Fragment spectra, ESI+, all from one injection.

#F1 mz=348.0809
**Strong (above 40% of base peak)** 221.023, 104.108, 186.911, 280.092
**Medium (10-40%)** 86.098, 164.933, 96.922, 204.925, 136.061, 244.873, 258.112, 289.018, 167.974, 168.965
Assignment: By mass alone: 104.108 C5H14NO+, 86.098 C5H12N+. Often a marker: 104.108 (choline), 86.098 (leucine or isoleucine immonium); isomers are possible. No confident formula. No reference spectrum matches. It comes off at 0.3 min.

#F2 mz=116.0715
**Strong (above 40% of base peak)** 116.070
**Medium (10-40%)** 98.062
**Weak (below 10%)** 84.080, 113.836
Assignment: Tentative composition C5H10NO2+. This ion alone may not settle the call. Confidence 0.56. It comes off at 0.4 min.
Assigned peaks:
- 116.070 C5H10NO2+ precursor
- 98.062 C5H8NO+ (loss of H2O)

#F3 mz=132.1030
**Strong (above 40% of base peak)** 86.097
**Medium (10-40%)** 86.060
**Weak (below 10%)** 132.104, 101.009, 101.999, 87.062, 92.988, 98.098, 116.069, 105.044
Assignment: Ion C6H14NO2+, likely [M+H]+ of C6H13NO2; structure open. This scan alone may not settle the call. Confidence 0.78. It comes off at 0.4 min.
Assigned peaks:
- 132.104 C6H14NO2+ precursor
- 86.097 C5H12N+ (loss of CH2O2)
- 86.060 C4H8NO+ (loss of C2H6O)
Candidates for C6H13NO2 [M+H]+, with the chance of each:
- 0.40 Leucine, CC(C)CC(N)C(=O)O
- 0.04 Isoleucine, CCC(C)C(N)C(=O)O
- 0.56 not listed

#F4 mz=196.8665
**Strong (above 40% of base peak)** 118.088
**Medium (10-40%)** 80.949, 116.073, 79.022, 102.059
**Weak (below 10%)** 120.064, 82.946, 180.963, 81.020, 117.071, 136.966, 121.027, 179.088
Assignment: No confident formula. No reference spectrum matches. It comes off at 0.4 min.

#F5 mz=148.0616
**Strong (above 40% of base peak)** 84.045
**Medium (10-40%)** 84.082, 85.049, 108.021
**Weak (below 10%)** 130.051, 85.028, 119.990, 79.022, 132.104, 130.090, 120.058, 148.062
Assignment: [M+H]+ of C5H9NO4: glutamic acid, NC(CCC(=O)O)C(=O)O. Likely class: Carboxylic acids and derivatives. This scan alone may not settle the call. Confidence 0.91. It comes off at 0.7 min.
Assigned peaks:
- 148.062 C5H10NO4+ precursor
- 130.051 C5H8NO3+ (loss of H2O)
- 85.028 C4H5O2+ (loss of CH5NO2)
- 84.045 C4H6NO+ (loss of CH2O2 + H2O)
Candidates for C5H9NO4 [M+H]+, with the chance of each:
- 0.91 glutamic acid, NC(CCC(=O)O)C(=O)O
- 0.09 not listed

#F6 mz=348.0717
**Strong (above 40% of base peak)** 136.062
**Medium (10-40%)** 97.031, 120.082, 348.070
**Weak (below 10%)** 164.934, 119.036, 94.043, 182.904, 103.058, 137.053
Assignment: [M+H]+ of C10H14N5O7P; a weak lead is adenosine 5'-monophosphate, Nc1ncnc2c1ncn2C1OC(COP(=O)(O)O)C(O)C1O or something close to it. Likely class: Purine nucleotides. Confidence 0.69. It comes off at 0.7 min.
Assigned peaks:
- 348.070 C10H15N5O7P+ precursor
- 120.082 C8H10N+
Candidates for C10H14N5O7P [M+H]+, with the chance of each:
- 0.12 adenosine 5'-monophosphate, Nc1ncnc2c1ncn2C1OC(COP(=O)(O)O)C(O)C1O
- 0.09 N=c1ncn(C2OC(COP(=O)(O)O)C(O)C2O)c2nc[nH]c12
- 0.06 2'-Adenylic acid, Nc1ncnc2c1ncn2C1OC(CO)C(O)C1OP(=O)(O)O
- 0.04 Alpha-adenosine monophosphate, Nc1ncnc2ncn(C3OC(COP(=O)(O)O)C(O)C3O)c12
- 0.04 7-(5-O-phosphono-ribofuranosyl)-7H-purin-2-amine, N=c1nc2ncn(C3OC(COP(=O)(O)O)C(O)C3O)c2c[nH]1
- 0.65 not listed

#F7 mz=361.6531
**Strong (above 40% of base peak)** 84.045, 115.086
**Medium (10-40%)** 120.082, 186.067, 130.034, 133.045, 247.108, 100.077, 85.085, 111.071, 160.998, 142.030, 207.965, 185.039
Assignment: By mass alone: 115.086 C5H11N2O+. No confident formula. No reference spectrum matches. It comes off at 0.8 min.

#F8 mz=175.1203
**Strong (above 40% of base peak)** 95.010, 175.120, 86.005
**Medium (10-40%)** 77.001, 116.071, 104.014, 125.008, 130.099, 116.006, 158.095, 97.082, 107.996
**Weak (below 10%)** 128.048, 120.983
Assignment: Composition C6H15N4O2+; not identified further. It comes off at 0.9 min.

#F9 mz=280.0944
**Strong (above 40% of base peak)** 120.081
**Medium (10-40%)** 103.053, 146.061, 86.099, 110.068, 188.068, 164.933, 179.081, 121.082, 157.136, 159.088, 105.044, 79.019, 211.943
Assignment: Tentative composition C8H20NNaO6P+. This ion alone may not settle the call. Confidence 0.62. It comes off at 0.9 min.
Assigned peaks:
- 188.068 C4H15NO5P+ (loss of C4H5NaO)
- 120.081 C8H10N+
- 79.019 C5H3O+

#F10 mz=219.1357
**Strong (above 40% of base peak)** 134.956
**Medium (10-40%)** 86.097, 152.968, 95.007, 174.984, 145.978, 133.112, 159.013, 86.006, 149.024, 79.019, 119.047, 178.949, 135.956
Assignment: By mass alone: 86.097 C5H12N+. Often a marker: 86.097 (leucine or isoleucine immonium); isomers are possible. No confident formula. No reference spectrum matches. It comes off at 1.0 min.

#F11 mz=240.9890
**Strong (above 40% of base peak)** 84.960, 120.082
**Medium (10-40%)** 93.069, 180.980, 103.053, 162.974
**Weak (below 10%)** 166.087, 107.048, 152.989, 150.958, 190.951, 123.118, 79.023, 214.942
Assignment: Reads as inorganic or metal-containing ion. This scan alone may not settle the call. Confidence 0.66. It comes off at 1.1 min.

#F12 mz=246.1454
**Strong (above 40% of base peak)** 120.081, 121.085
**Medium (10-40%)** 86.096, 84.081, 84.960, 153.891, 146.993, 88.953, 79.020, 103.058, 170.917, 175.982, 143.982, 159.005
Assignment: By mass alone: 86.096 C5H12N+, 84.081 C5H10N+. Often a marker: 86.096 (leucine or isoleucine immonium), 84.081 (lysine or pipecolate immonium); isomers are possible. No confident formula. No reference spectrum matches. It comes off at 1.1 min.

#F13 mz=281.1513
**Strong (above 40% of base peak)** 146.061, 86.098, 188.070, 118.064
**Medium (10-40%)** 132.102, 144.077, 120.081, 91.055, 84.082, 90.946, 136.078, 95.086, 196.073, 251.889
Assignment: By mass alone: 86.098 C5H12N+, 84.082 C5H10N+. Often a marker: 86.098 (leucine or isoleucine immonium), 84.082 (lysine or pipecolate immonium); isomers are possible. Formula candidates: C14H21N2O4+ 0.12. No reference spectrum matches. It comes off at 1.2 min.

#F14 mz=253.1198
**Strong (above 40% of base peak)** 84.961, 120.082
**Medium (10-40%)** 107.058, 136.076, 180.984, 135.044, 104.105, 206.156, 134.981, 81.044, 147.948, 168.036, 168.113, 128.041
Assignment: No confident formula. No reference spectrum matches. It comes off at 1.5 min.

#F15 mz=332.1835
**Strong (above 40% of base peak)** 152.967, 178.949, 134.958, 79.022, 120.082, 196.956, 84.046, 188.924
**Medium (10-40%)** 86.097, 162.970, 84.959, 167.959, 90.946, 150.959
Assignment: By mass alone: 86.097 C5H12N+, 84.046 C4H6NO+. Often a marker: 86.097 (leucine or isoleucine immonium), 84.046 (glutamate or glutamine fragment); isomers are possible. No confident formula. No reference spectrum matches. It comes off at 1.5 min.

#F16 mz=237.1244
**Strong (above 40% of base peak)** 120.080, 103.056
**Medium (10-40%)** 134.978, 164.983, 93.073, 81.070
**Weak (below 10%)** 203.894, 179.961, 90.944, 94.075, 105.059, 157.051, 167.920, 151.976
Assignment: Ion C12H17N2O3+, likely [M+H]+ of C12H16N2O3; structure open. Likely class: Carboxylic acids and derivatives. Confidence 0.88. It comes off at 1.5 min.
Assigned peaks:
- 120.080 C8H10N+
- 103.056 C8H7+
- 81.070 C6H9+

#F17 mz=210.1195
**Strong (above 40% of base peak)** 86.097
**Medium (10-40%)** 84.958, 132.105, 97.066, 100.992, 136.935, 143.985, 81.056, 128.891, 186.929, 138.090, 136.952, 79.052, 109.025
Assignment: By mass alone: 86.097 C5H12N+. Often a marker: 86.097 (leucine or isoleucine immonium); isomers are possible. No confident formula. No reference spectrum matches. It comes off at 1.7 min.

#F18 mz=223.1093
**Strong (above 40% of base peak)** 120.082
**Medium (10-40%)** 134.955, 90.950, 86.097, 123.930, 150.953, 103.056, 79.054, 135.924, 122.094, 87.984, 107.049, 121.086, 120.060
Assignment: Ion C11H15N2O3+, likely [M+H]+ of C11H14N2O3; structure open. This scan alone may not settle the call. Confidence 0.77. It comes off at 1.7 min.
Assigned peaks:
- 120.082 C8H10N+
- 107.049 C7H7O+
- 103.056 C8H7+
- 86.097 C5H12N+
- 79.054 C6H7+
Candidates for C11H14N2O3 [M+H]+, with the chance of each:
- 0.11 Glycyl-phenylalanine, NCC(=O)NC(Cc1ccccc1)C(=O)O
- 0.89 not listed

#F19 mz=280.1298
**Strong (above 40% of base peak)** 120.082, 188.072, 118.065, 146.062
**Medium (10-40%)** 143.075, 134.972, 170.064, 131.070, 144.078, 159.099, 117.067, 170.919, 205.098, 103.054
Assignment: Losses from the precursor: C2H5NO2 to 205.098. Formula candidates: C13H18N3O4+ 0.39. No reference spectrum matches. It comes off at 1.8 min.

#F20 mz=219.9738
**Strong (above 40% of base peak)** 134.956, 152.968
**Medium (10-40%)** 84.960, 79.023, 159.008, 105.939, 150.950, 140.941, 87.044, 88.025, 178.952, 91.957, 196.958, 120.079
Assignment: Formula candidates: C6H6NO4S2+ 0.19. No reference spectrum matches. It comes off at 1.8 min.

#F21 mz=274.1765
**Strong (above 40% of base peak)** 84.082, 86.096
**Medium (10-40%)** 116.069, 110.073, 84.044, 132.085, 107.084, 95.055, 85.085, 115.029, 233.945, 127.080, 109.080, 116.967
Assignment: Tentative composition C12H24N3O4+. This scan alone may not settle the call. Confidence 0.79. It comes off at 2.3 min.
Assigned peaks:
- 116.069 C5H10NO2+
- 107.084 C8H11+
- 86.096 C5H12N+
- 84.082 C5H10N+
- 84.044 C4H6NO+

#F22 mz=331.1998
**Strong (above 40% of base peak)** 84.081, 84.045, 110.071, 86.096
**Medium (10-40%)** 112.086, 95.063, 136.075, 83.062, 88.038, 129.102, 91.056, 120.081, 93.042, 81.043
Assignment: By mass alone: 88.038 C3H6NO2+, 86.096 C5H12N+, 84.081 C5H10N+, 83.062 C4H7N2+. Often a marker: 86.096 (leucine or isoleucine immonium), 84.081 (lysine or pipecolate immonium); isomers are possible. No confident formula. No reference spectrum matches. It comes off at 2.3 min.

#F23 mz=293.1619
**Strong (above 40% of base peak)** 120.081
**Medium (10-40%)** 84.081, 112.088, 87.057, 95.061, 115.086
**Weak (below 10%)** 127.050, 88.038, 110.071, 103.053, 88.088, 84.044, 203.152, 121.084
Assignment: By mass alone: 115.086 C5H11N2O+, 88.088 C3H10N3+, 88.038 C3H6NO2+, 87.057 C3H7N2O+, 84.081 C5H10N+. Often a marker: 84.081 (lysine or pipecolate immonium); isomers are possible. Formula candidates: C14H21N4O3+ 0.14. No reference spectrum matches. It comes off at 2.3 min.

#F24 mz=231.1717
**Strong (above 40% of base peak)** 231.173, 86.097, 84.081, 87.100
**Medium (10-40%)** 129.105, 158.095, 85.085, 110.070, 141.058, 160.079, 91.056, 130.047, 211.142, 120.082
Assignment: Composition C11H23N2O3+; not identified further. This scan alone may not settle the call. It comes off at 2.4 min.

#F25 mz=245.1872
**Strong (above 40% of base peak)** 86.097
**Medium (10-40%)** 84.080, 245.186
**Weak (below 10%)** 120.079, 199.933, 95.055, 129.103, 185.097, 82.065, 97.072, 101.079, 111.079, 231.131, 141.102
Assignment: Ion C12H25N2O3+, likely [M+H]+ of C12H24N2O3; structure open. Likely class: Carboxylic acids and derivatives. Confidence 0.81. It comes off at 2.4 min.
Assigned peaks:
- 245.186 C12H25N2O3+ precursor
- 141.102 C7H13N2O+
- 129.103 C6H13N2O+
- 111.079 C7H11O+
- 86.097 C5H12N+
- 84.080 C5H10N+
- 82.065 C5H8N+
Candidates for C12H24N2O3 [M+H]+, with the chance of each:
- 0.08 Leucylleucine, CC(C)CC(N)C(=O)NC(CC(C)C)C(=O)O
- 0.04 H-Leu-Ile-OH, CCC(C)C(NC(=O)C(N)CC(C)C)C(=O)O
- 0.88 not listed

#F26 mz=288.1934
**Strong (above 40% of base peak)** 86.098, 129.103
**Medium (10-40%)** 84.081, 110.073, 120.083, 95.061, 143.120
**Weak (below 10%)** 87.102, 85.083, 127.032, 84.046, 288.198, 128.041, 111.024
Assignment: By mass alone: 143.120 C7H15N2O+, 86.098 C5H12N+, 84.081 C5H10N+, 84.046 C4H6NO+. Often a marker: 86.098 (leucine or isoleucine immonium), 84.081 (lysine or pipecolate immonium); isomers are possible. Formula candidates: C13H26N3O4+ 0.14. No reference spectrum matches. It comes off at 2.4 min.

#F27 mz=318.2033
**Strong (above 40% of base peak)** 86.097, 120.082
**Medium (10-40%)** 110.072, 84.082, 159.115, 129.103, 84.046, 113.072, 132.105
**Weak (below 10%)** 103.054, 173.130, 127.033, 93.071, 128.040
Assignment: By mass alone: 113.072 C5H9N2O+, 93.071 C7H9+, 86.097 C5H12N+, 84.082 C5H10N+, 84.046 C4H6NO+. Often a marker: 86.097 (leucine or isoleucine immonium), 84.082 (lysine or pipecolate immonium); isomers are possible. Formula candidates: C14H28N3O5+ 0.19. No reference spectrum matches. It comes off at 2.4 min.

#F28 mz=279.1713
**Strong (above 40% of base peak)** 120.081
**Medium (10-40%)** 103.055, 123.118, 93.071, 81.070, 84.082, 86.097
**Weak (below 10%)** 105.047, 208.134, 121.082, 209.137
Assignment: [M+H]+ of C15H22N2O3; a weak lead is 2-[[(2S)-2-amino-3-phenylpropanoyl]amino]hexanoic acid, CCCCC(NC(=O)C(N)Cc1ccccc1)C(=O)O or something close to it. Likely class: Carboxylic acids and derivatives. Confidence 0.52. It comes off at 2.5 min.
Assigned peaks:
- 208.134 C12H18NO2+ (loss of C3H5NO)
- 123.118 C9H15+
- 120.081 C8H10N+
- 103.055 C8H7+
- 93.071 C7H9+
- 86.097 C5H12N+
- 84.082 C5H10N+
- 81.070 C6H9+

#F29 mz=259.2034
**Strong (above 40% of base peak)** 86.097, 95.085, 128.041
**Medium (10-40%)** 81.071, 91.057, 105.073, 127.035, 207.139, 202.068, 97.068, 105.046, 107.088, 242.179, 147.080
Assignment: Losses from the precursor: NH3 to 242.179. By mass alone: 86.097 C5H12N+, 81.071 C6H9+. Often a marker: 86.097 (leucine or isoleucine immonium); isomers are possible. No confident formula. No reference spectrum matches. It comes off at 2.6 min.

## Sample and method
Organism: Mus musculus
Acquired on: maXis
Run details: material: footpad tissue
Data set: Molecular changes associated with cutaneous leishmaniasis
